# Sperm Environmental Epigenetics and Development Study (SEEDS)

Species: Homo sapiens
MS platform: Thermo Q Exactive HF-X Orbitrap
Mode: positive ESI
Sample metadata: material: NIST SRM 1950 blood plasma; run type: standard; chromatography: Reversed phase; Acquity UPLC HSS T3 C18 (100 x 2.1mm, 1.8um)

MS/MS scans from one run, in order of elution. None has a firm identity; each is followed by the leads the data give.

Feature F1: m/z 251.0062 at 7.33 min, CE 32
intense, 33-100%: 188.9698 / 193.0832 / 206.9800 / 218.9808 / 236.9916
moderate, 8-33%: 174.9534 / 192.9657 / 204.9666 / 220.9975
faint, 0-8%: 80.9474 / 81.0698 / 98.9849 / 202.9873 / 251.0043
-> Reads as inorganic or metal-containing ion. The spectrum may be mixed.

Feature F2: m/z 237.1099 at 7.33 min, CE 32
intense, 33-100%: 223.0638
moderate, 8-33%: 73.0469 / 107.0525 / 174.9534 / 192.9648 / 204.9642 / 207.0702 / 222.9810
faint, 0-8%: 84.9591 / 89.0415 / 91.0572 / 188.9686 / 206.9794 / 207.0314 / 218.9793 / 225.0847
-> Reads as siloxane background ion. The spectrum may be mixed.

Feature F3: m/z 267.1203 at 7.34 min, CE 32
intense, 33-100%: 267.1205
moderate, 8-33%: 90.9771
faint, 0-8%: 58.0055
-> Ion formula probably C12H20NaO5+. Another ion of the same compound would help confirm this.

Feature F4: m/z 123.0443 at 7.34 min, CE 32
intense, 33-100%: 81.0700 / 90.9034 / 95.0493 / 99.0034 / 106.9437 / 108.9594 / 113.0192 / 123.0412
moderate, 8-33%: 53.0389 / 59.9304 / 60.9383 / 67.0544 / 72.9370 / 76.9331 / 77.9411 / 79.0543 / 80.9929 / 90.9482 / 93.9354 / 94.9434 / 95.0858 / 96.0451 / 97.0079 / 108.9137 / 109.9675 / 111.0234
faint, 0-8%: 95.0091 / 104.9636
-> Ion formula probably C7H7O2+. May be an in-source fragment. The spectrum may be mixed.

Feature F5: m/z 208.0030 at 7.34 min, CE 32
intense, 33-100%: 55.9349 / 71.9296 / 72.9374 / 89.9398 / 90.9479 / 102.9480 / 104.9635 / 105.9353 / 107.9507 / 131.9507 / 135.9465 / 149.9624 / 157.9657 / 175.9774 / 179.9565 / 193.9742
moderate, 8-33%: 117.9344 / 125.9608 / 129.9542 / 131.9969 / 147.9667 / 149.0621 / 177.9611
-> Reads as inorganic or metal-containing ion.

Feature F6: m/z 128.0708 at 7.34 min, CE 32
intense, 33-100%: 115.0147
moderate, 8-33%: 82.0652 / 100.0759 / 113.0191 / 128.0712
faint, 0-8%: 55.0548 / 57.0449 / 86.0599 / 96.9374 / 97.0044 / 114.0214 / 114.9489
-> The ion is C6H10NO2+. A better scan would help confirm this. Some main peaks are unassigned, so the spectrum may be mixed. The spectrum may be mixed.

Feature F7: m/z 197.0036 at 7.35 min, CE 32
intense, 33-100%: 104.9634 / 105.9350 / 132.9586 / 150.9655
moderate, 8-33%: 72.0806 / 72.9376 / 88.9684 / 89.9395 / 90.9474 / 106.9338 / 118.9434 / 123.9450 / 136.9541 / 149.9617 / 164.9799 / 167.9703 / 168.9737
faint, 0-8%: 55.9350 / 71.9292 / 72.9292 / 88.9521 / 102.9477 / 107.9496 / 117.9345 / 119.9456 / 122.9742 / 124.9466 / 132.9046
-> Reads as inorganic or metal-containing ion. The spectrum may be mixed.

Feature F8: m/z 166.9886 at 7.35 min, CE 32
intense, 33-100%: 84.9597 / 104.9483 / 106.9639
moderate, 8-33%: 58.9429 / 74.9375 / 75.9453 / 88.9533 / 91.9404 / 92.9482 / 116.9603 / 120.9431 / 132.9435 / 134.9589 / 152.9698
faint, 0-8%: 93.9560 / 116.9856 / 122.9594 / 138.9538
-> Reads as inorganic or metal-containing ion. The spectrum may be mixed.

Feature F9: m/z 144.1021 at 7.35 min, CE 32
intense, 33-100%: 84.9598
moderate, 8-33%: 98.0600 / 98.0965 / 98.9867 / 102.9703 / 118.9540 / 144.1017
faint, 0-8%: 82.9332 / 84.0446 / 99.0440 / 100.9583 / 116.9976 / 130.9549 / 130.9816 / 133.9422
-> The ion is C7H14NO2+. Some main peaks are unassigned, so the spectrum may be mixed. The spectrum may be mixed.

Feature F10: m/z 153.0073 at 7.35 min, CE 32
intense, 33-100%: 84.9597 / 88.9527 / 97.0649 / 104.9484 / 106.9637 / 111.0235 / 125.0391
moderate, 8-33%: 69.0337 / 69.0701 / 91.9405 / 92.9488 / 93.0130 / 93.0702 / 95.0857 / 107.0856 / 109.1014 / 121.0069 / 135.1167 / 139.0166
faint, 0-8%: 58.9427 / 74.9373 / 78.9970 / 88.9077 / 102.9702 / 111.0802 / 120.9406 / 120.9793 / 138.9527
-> No formula scored well. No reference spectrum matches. The spectrum may be mixed.

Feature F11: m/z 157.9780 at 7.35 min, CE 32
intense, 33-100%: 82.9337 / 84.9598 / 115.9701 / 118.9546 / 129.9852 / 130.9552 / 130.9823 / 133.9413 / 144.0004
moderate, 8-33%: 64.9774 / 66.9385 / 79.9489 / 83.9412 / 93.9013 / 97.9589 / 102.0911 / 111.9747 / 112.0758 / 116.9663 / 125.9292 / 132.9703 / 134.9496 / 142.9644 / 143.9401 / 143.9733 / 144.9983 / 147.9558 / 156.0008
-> Reads as inorganic or metal-containing ion. The spectrum may be mixed.

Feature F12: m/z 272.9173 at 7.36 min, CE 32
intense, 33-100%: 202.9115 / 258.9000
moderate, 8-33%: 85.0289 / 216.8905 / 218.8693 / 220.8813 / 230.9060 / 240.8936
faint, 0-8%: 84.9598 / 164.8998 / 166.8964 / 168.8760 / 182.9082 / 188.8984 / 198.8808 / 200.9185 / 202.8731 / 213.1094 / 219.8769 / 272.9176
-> Reads as inorganic or metal-containing ion.

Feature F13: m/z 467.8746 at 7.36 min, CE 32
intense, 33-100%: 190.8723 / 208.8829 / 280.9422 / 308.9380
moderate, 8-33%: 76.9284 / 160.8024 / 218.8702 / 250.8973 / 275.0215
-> Reads as inorganic or metal-containing ion.

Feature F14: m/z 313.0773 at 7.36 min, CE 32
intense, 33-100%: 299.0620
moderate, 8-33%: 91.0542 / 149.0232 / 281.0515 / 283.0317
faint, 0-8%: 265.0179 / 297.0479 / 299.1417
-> Mass differences fit CH4O to 281.0515. By mass alone: 91.0542 C7H7+. No formula scored well. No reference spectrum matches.

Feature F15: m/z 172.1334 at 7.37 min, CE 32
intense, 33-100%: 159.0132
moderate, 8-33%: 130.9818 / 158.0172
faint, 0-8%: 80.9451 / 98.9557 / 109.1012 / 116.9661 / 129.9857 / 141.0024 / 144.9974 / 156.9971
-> The ion is C9H18NO2+. May be an in-source fragment. Some main peaks are unassigned, so the spectrum may be mixed. The spectrum may be mixed.
